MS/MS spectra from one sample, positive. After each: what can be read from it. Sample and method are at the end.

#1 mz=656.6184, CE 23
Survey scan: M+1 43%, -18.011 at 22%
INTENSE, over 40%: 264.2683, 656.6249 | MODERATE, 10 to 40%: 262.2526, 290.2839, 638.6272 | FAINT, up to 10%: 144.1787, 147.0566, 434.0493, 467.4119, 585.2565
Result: Formula candidates: C40H82NO5+ (51% of fragment height). Assuming C40H82NO5+: peaks explained: 290.2839 C20H36N+, 264.2683 C18H34N+, 262.2526 C18H32N+. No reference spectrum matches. Retention time: 8.9 min.

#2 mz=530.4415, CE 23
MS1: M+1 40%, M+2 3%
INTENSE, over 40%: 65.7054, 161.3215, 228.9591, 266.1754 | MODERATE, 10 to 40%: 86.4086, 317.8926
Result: Best ion formula, uncertain: C30H60NO6+. A better scan would help confirm this. Much of the strong signal is not assigned to this ion. Retention time: 9.0 min.

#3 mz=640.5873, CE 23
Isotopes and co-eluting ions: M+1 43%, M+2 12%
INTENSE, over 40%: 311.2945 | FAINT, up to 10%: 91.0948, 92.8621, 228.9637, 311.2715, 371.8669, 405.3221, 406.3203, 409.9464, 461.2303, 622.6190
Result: Ion C39H78NO5+, likely [M+NH4]+ of C39H74O5; structure open. A better scan would help confirm this. Retention time: 9.0 min.
Assigned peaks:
311.2945 C20H39O2+

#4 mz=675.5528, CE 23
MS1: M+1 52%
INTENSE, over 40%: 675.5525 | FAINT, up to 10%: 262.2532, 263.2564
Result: Composition C40H76NaO6+; not identified further. This ion alone may not settle the call. Retention time: 9.0 min.

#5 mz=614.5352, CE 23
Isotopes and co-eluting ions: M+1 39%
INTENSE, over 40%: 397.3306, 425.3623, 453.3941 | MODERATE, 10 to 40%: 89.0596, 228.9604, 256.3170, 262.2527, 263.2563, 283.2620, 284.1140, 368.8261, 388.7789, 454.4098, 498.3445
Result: Best ion formula, uncertain: C36H72NO6+. Likely class: Glycerolipids. Retention time: 9.0 min.
Assigned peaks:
262.2527 C18H32N+
397.3306 C24H45O4+
425.3623 C26H49O4+
453.3941 C28H53O4+

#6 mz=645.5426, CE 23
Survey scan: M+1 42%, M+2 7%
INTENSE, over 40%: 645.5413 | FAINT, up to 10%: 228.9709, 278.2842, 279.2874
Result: Best ion formula, uncertain: C39H74NaO5+. This ion alone may not settle the call. Retention time: 9.0 min.

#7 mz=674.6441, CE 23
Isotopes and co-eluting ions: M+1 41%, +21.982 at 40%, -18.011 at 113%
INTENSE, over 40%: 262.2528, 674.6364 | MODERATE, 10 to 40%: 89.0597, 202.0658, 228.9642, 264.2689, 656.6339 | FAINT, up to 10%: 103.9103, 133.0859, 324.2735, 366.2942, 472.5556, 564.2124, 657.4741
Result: Precursor loses H2O to 656.6339. No confident formula. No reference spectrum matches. Retention time: 9.0 min.

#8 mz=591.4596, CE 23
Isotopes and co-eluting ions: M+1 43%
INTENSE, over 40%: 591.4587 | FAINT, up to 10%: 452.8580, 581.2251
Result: Best ion formula, uncertain: C34H64NaO6+. A better scan would help confirm this. Retention time: 9.0 min.

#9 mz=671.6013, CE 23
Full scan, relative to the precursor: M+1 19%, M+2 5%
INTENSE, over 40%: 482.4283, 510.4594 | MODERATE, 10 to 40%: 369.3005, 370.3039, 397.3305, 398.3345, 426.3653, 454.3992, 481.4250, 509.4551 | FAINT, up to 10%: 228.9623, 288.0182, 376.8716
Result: Composition C40H80NO6+; not identified further. The selected precursor is its M+1 isotope peak. Retention time: 9.0 min.

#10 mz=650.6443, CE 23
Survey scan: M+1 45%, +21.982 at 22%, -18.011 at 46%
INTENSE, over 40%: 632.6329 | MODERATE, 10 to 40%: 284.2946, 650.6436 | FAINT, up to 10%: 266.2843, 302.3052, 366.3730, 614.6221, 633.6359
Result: Tentatively the lipid Cer 42:1;O2 (C42H83NO3, [M+H]+). Retention time: 9.0 min.
Assigned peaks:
284.2946 C18H38NO+
302.3052 C18H40NO2+
614.6221 C42H80NO+ (2 H2O lost)
632.6329 C42H82NO2+ (H2O lost)
650.6436 C42H84NO3+ precursor

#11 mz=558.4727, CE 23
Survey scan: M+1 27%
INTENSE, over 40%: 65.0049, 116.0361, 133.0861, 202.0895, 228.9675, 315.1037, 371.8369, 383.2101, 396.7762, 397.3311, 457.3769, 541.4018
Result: Best ion formula, uncertain: C32H64NO6+. A better scan would help confirm this. Much of the strong signal is not assigned to this ion. Retention time: 9.0 min.

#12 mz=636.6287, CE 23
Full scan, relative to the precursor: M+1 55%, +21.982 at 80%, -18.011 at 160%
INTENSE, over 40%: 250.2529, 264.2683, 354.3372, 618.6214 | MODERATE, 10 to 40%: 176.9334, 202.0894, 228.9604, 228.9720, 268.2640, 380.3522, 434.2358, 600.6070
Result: Tentatively the lipid Cer 41:1;O2 (C41H81NO3, [M+H]+). A better scan would help confirm this. Retention time: 9.1 min.
Assigned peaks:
250.2529 C17H32N+
264.2683 C18H34N+
268.2640 C17H34NO+
354.3372 C22H44NO2+
380.3522 C24H46NO2+
600.6070 C41H78NO+ (2 H2O lost)

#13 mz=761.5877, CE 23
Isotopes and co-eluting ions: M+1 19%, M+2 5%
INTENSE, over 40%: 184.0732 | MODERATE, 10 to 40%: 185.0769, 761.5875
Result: Likely the lipid PC 34:1 (C42H82NO8P, [M+H]+). The selected precursor is its M+1 isotope peak. Retention time: 9.1 min.

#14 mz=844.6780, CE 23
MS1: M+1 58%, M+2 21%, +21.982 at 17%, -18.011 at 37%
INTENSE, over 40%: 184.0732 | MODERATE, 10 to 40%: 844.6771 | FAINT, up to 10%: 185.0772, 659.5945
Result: Ion C48H95NO8P+, likely [M+H]+ of C48H94NO8P; structure open. Likely class: Glycerophospholipids. Retention time: 9.1 min.
Assigned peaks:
184.0732 C5H15NO4P+
844.6771 C48H95NO8P+ precursor

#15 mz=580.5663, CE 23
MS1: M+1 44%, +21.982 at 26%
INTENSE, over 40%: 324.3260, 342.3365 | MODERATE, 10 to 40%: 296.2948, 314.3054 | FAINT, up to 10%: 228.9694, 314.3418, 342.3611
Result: Ion C37H74NO3+, likely [M+H]+ of C37H73NO3; structure open. Retention time: 9.1 min.
Assigned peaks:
296.2948 C19H38NO+
314.3054 C19H40NO2+
324.3260 C21H42NO+
342.3365 C21H44NO2+

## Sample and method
Organism or sample type: Homo sapiens
Instrument: Thermo Orbitrap Exploris 240
Strain: HFF-hTERT fibroblasts
Material: cultured fibroblast cells
Treatment: HCMV infection (TB40/E-GFP)
Time: 48 hours post infection
Run details: chromatography: Reversed phase; Phenomenex Kinetex C18 (100 x 2.1mm,2.6um); sample source: Primary human fibroblast cells (HFF)
Title: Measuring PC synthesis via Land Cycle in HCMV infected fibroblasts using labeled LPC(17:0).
